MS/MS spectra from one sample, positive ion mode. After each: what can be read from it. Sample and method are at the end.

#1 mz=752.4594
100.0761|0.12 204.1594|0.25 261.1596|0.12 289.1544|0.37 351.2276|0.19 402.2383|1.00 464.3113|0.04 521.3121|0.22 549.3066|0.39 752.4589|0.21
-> Tentatively CC(C)CC(NC(=O)C(Cc1ccccc1)NC(=O)C(CC(C)(C)C)NC(=O)C(CCc1ccccc1)NC(=O)CN1CCOCC1)C(=O)C(C)(O)CO or a related isomer (C41H61N5O8, [M+H]+). This scan alone may not settle the call. Eluted at 419 s.
Assigned peaks: 100.0761 C5H10NO+; 204.1594 C10H22NO3+; 261.1596 C15H21N2O2+; 289.1544 C16H21N2O3+; 351.2276 C19H31N2O4+; 402.2383 C22H32N3O4+; 464.3113 C25H42N3O5+; 549.3066 C31H41N4O5+; 752.4589 C41H62N5O8+ (precursor)

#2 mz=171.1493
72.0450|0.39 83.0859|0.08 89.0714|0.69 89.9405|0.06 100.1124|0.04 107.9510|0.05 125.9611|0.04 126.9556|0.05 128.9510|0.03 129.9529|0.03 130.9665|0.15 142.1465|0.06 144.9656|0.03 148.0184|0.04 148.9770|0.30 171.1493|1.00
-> Tentatively 3-Cyclohexyl-1,1-dimethylurea, CN(C)C(=O)NC1CCCCC1 (C9H18N2O, [M+H]+). Eluted at 421 s.
Assigned peaks: 72.0450 C3H6NO+; 83.0859 C6H11+; 89.0714 C3H9N2O+; 100.1124 C6H14N+; 171.1493 C9H19N2O+ (precursor)
Possible structures for C9H18N2O [M+H]+ (probability): 58% 3-Cyclohexyl-1,1-dimethylurea, CN(C)C(=O)NC1CCCCC1; 42% other

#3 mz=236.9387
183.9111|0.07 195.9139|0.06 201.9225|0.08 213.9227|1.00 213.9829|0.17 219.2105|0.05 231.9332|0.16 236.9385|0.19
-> Reads as inorganic or metal-containing ion. Eluted at 424 s.

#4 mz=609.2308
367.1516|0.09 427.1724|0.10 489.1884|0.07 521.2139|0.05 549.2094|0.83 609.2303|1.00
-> Tentatively Baccatin III, CC(=O)OC1C(=O)C2(C)C(O)CC3OCC3(OC(C)=O)C2C(OC(=O)c2ccccc2)C2(O)CC(O)C(C)=C1C2(C)C (C31H38O11, [M+Na]+). Class: Prenol lipids. Eluted at 425 s.
Assigned peaks: 367.1516 C20H24NaO5+; 427.1724 C22H28NaO7+; 489.1884 C27H30NaO7+; 521.2139 C28H34NaO8+; 549.2094 C29H34NaO9+; 609.2303 C31H38NaO11+ (precursor)
Possible structures for C31H38O11 [M+Na]+ (probability): 60% Baccatin III, CC(=O)OC1C(=O)C2(C)C(O)CC3OCC3(OC(C)=O)C2C(OC(=O)c2ccccc2)C2(O)CC(O)C(C)=C1C2(C)C; 12% CC(=O)OC1CC2(O)C(OC(=O)c3ccccc3)C3C4(OC(C)=O)COC4CC(O)C3(C)C(=O)C(O)C(=C1C)C2(C)C; 7% CC(=O)OC12COC1CC(O)C1(C)C(=O)C(O)C3=C(C)C(O)CC(OC(C)=O)(C(OC(=O)c4ccccc4)C21)C3(C)C; 21% other

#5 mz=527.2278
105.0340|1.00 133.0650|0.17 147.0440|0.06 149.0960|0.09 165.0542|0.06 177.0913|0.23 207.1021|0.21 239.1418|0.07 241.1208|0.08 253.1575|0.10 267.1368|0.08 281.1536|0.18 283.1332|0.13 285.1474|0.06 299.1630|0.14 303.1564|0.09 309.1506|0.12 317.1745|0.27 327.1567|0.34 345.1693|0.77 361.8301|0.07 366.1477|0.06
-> Likely 10-Deacetylbaccatin III, CC(=O)OC12COC1CC(O)C1(C)C(=O)C(O)C3=C(C)C(O)CC(O)(C(OC(=O)c4ccccc4)C21)C3(C)C (C29H36O10, [M+H-H2O]+). Eluted at 426 s.
Assigned peaks: 105.0340 C7H5O+ benzoyl; 133.0650 C9H9O+; 147.0440 C9H7O2+; 149.0960 C10H13O+; 165.0542 C9H9O3+; 177.0913 C11H13O2+; 207.1021 C12H15O3+; 281.1536 C19H21O2+; 283.1332 C18H19O3+; 317.1745 C19H25O4+; 345.1693 C20H25O5+
Possible structures (probability): 81% 10-Deacetylbaccatin III, CC(=O)OC12COC1CC(O)C1(C)C(=O)C(O)C3=C(C)C(O)CC(O)(C(OC(=O)c4ccccc4)C21)C3(C)C as [M+H-H2O]+; 7% CC(=O)OC12COC1CC(O)C1(C)C(=O)C(O)C3=C(C)C=CC(O)(C(OC(=O)c4ccccc4)C21)C3(C)C as [M+H]+; 4% CC(=O)OC12COC1CC(O)C1(C)C(=O)CC3=C(C)C(=O)CC(O)(C(OC(=O)c4ccccc4)C21)C3(C)C as [M+H]+; 8% other

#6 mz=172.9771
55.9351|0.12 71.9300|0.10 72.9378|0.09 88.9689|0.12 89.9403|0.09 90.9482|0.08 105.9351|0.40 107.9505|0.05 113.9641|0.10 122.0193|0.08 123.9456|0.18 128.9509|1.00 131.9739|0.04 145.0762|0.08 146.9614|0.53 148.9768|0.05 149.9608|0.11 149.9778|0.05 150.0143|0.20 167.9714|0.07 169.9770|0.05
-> Reads as inorganic or metal-containing ion. Eluted at 426 s.

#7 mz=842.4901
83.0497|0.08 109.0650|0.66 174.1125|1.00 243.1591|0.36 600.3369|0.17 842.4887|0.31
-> C43H72NO15+; most likely C43H71NO15 as [M+H]+. No structure assigned. Eluted at 427 s.
Assigned peaks: 83.0497 C5H7O+; 109.0650 C7H9O+; 174.1125 C8H16NO3+; 243.1591 C13H23O4+; 600.3369 C30H50NO11+; 842.4887 C43H72NO15+ (precursor)
Possible structures for C43H71NO15 [M+H]+ (probability): 7% COC1C(OC(C)=O)CC(=O)OC(C)CC=CC=CC(O)C(C)CC(CC=O)C1OC1OC(C)C(OC2CC(C)(O)C(OC(=O)CCC(C)C)C(C)O2)C(N(C)C)C1O; 4% CCCCCC(=O)OC1C(C)OC(OC2C(C)OC(OC3C(CC=O)CC(C)C(O)C=CC=CCC(C)OC(=O)CC(OC(C)=O)C3OC)C(O)C2N(C)C)CC1(C)O; 89% other

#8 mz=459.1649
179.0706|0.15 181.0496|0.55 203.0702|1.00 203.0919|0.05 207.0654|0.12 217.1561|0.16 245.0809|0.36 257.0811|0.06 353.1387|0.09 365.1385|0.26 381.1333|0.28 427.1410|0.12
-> Ion formula probably C24H27O9+. Eluted at 427 s.
Assigned peaks: 179.0706 C10H11O3+; 181.0496 C9H9O4+; 203.0702 C12H11O3+; 203.0919 C9H15O5+; 207.0654 C11H11O4+; 245.0809 C14H13O4+; 257.0811 C15H13O4+; 353.1387 C21H21O5+; 365.1385 C22H21O5+; 381.1333 C22H21O6+

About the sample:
Acquired on: Q Exactive HF
Preparation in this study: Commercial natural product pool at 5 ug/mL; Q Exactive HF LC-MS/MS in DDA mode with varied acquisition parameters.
Sample metadata: dose: 5 ug/mL; material: commercial natural products pool; method: DDA, NCE 20
Title: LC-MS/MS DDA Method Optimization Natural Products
